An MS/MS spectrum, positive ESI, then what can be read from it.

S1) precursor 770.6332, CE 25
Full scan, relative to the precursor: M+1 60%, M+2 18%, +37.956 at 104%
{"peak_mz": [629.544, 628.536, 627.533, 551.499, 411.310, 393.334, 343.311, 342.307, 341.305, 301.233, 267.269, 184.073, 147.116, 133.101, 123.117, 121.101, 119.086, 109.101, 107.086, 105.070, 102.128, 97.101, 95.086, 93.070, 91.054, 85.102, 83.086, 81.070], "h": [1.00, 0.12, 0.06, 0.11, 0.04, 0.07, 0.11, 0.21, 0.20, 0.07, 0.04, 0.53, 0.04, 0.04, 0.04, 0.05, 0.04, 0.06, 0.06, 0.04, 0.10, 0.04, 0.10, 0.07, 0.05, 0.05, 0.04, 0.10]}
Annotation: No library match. No formula scored well. Small ions: 121.101 C9H13+, 109.101 C8H13+, 107.086 C8H11+, 102.128 C6H16N+, 95.086 C7H11+, 93.070 C7H9+, 85.102 C6H13+, 81.070 C6H9+. RT = 747 s

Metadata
Mass spectrometer: Thermo Q Exactive Plus Orbitrap
Run details: run type: pooled QC; method: positive mode, reversed phase C18; chromatography: Reversed phase; ACQUITY UPLC CSH C18 (100 x 2.1mm,1.7um); material: Liver
Study: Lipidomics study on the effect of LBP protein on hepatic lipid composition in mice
